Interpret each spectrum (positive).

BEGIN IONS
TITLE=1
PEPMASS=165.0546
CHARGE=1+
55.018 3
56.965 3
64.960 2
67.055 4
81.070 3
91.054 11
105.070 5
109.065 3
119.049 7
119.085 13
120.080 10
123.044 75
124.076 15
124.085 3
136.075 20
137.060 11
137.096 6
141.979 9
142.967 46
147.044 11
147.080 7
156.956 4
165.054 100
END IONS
Neutral losses: H2O to 147.044, CO to 137.060, C2H2O to 123.044, C2H2O3 to 91.054. Small ions: 123.044 C7H7O2+, 105.070 C8H9+, 91.054 C7H7+, 67.055 C5H7+. No formula scored well. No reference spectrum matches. Eluted at 130 s.

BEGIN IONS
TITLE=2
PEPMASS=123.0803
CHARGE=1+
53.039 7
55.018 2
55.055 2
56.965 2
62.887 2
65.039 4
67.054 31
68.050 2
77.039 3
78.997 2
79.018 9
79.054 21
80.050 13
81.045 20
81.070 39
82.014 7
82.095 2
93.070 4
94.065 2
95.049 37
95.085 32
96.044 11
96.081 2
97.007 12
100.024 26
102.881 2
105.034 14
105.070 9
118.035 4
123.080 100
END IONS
C8H11O+; most likely C8H10O as [M+H]+. No structure assigned. (p = 0.81). Eluted at 130 s.
Possible structures for C8H10O [M+H]+ (probability): 4-Ethylphenol, CCc1ccc(O)cc1 (0.06); 2-Phenylethanol, OCCc1ccccc1 (0.03); 2-Ethylphenol, CCc1ccccc1O (0.03); other (0.88)
Fragment ions: 53.039 C4H5+ loss of C4H6O; 55.018 C3H3O+ loss of C5H8; 55.055 C4H7+ loss of C4H4O; 65.039 C5H5+ loss of C3H6O; 67.054 C5H7+ loss of C3H4O; 77.039 C6H5+ loss of C2H6O; 79.018 C5H3O+ loss of C3H8; 79.054 C6H7+ loss of C2H4O; 81.070 C6H9+ loss of C2H2O; 93.070 C7H9+ loss of CH2O; 95.049 C6H7O+ loss of C2H4; 95.085 C7H11+ loss of CO; 105.070 C8H9+ loss of H2O; 123.080 C8H11O+ (precursor)

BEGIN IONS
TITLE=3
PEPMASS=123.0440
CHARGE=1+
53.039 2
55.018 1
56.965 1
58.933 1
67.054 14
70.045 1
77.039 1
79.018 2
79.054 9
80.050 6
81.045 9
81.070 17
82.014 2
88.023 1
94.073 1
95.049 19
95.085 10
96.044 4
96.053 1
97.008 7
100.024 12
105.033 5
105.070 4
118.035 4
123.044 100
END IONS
C7H7O2+; most likely C7H6O2 as [M+H]+. No structure assigned. Eluted at 131 s.

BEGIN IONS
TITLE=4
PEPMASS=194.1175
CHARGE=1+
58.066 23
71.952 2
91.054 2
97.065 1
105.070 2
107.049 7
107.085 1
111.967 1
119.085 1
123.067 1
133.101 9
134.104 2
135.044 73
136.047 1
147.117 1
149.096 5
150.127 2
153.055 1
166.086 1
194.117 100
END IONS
Tentatively (4-carboxyphenyl)methyl-trimethylazanium, C[N+](C)(C)Cc1ccc(C(=O)O)cc1 or a related isomer (C11H16NO2, [M]+). (p = 0.52). Eluted at 131 s.
Possible structures for C11H16NO2 [M]+ (probability): (4-carboxyphenyl)methyl-trimethylazanium, C[N+](C)(C)Cc1ccc(C(=O)O)cc1 (0.49); (3-carboxyphenyl)methyl-trimethylazanium, C[N+](C)(C)Cc1cccc(C(=O)O)c1 (0.06); other (0.45)
Fragment ions: 58.066 C3H8N+; 107.049 C7H7O+ loss of C4H9NO; 133.101 C10H13+ loss of CH3NO2; 135.044 C8H7O2+ loss of C3H9N; 149.096 C10H13O+ loss of CH3NO; 194.117 C11H16NO2+ (precursor)

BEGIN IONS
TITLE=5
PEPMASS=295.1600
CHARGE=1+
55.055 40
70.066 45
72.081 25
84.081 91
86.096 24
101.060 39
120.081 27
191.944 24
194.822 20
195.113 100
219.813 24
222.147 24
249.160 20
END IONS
Small ions: 120.081 C8H10N+, 86.096 C5H12N+, 84.081 C5H10N+, 72.081 C4H10N+, 70.066 C4H8N+, 55.055 C4H7+. No formula scored well. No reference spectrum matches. Eluted at 132 s.

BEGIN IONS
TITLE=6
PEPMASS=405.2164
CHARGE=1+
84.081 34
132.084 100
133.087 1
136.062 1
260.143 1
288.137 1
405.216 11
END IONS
Small ions: 84.081 C5H10N+. Candidate ion formulas, none certain: C17H33N4O5S+, score 0.20. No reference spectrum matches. Eluted at 132 s.

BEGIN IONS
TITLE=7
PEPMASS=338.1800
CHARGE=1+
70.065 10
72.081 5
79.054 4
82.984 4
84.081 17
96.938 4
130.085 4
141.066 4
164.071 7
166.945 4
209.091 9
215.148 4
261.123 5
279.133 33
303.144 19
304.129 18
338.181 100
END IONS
Neutral losses: H2O + NH3 to 303.144. Small ions: 141.066 C6H9N2O2+, 84.081 C5H10N+, 79.054 C6H7+, 72.081 C4H10N+, 70.065 C4H8N+. No formula scored well. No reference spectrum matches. Eluted at 133 s.

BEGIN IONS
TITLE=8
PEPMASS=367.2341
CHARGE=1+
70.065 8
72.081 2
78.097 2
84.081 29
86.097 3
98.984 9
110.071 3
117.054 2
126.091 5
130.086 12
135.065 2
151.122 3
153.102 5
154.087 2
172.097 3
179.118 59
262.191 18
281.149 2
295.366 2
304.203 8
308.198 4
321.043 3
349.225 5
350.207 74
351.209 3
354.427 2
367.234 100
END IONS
C18H31N4O4+; most likely C18H30N4O4 as [M+H]+. No structure assigned. (p = 0.77). Eluted at 133 s.
Fragment ions: 70.065 C4H8N+; 84.081 C5H10N+; 86.097 C5H12N+; 110.071 C5H8N3+; 126.091 C7H12NO+; 130.086 C6H12NO2+; 153.102 C8H13N2O+; 179.118 C10H15N2O+; 262.191 C15H24N3O+; 304.203 C17H26N3O2+ loss of CH5NO2; 350.207 C18H28N3O4+ loss of NH3; 367.234 C18H31N4O4+ (precursor)

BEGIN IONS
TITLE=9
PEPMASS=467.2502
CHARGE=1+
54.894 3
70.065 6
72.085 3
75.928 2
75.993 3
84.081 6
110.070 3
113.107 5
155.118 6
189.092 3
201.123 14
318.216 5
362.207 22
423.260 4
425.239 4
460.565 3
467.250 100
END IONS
Best ion formula, uncertain: C22H35N4O7+. This scan alone may not settle the call. (p = 0.73). Eluted at 134 s.
Fragment ions: 70.065 C4H8N+; 84.081 C5H10N+; 113.107 C6H13N2+; 155.118 C8H15N2O+; 189.092 C12H13O2+; 201.123 C9H17N2O3+; 318.216 C18H28N3O2+; 362.207 C19H28N3O4+; 423.260 C21H35N4O5+ loss of CO2; 425.239 C20H33N4O6+ loss of C2H2O; 467.250 C22H35N4O7+ (precursor)

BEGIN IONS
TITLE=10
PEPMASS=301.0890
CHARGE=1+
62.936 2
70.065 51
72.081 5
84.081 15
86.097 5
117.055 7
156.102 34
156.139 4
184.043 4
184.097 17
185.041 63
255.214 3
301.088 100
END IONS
Small ions: 117.055 C5H9O3+, 86.097 C5H12N+, 84.081 C5H10N+, 72.081 C4H10N+, 70.065 C4H8N+. No formula scored well. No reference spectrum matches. Eluted at 134 s.

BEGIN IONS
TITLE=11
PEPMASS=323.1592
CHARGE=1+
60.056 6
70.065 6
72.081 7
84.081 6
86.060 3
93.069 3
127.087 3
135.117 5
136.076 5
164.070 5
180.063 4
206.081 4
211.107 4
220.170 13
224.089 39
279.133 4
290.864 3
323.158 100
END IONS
C16H23N2O5+; most likely C16H22N2O5 as [M+H]+. No structure assigned. This scan alone may not settle the call. (p = 0.79). Eluted at 135 s.
Fragment ions: 70.065 C4H8N+; 72.081 C4H10N+; 84.081 C5H10N+; 86.060 C4H8NO+; 93.069 C7H9+; 127.087 C6H11N2O+; 135.117 C10H15+; 136.076 C8H10NO+; 164.070 C9H10NO2+; 206.081 C11H12NO3+; 211.107 C10H15N2O3+; 220.170 C14H22NO+; 279.133 C14H19N2O4+ loss of C2H4O; 323.158 C16H23N2O5+ (precursor)

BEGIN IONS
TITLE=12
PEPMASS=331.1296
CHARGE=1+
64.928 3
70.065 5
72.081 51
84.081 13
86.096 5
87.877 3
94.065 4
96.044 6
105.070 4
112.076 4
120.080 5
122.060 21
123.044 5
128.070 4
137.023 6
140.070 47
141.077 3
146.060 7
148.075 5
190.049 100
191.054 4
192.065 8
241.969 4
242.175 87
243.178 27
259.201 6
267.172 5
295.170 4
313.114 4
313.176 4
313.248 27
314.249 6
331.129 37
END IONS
Small ions: 123.044 C7H7O2+, 122.060 C7H8NO+, 96.044 C5H6NO+, 84.081 C5H10N+, 72.081 C4H10N+, 70.065 C4H8N+. No formula scored well. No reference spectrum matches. Eluted at 135 s.

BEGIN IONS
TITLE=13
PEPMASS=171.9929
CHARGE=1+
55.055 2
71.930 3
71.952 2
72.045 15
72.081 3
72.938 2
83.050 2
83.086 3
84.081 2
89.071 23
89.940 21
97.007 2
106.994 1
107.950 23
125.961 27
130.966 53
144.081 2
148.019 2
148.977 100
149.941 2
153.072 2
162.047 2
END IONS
Likely inorganic or metal-containing ion. (p = 0.80). Eluted at 136 s.

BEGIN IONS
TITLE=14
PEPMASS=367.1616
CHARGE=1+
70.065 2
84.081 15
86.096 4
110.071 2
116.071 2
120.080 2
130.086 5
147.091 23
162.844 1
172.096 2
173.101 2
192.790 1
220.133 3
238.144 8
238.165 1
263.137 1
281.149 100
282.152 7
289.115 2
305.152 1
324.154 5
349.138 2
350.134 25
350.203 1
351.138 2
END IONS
Best ion formula, uncertain: C16H23N4O6+. This scan alone may not settle the call. (p = 0.76). Eluted at 137 s.
Fragment ions: 84.081 C5H10N+; 86.096 C5H12N+; 130.086 C6H12NO2+; 147.091 C9H11N2+; 238.144 C13H20NO3+; 281.149 C14H21N2O4+ loss of C2H2N2O2; 324.154 C15H22N3O5+ loss of HNCO; 350.134 C16H20N3O6+ loss of NH3

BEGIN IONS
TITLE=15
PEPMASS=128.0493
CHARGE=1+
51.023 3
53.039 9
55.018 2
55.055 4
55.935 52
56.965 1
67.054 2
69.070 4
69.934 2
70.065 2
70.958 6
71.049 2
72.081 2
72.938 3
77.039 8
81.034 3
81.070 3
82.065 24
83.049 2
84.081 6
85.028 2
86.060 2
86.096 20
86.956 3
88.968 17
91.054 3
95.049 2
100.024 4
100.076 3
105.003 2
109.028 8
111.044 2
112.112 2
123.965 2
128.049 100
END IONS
The ion is C9H6N+. This ion alone may not settle the call. Eluted at 137 s.

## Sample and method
Organism: Mus musculus
MS platform: Q Exactive
Study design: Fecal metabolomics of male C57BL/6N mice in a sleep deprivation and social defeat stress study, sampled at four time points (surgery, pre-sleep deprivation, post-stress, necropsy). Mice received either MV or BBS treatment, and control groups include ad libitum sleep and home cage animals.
Latitude and longitude as deposited: 42.06 N, 87.67 W
Treatment: BBS (control)
Material: stool
Strain: C57BL/6N
Extract: methanol-water (1:1)
Sleep: sleep deprivation
Method: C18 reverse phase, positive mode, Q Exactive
Time: surgery
Dataset: ONR Primary - Stool
Keywords: sleep, GNPS, ONR, Stool, Metabolomics
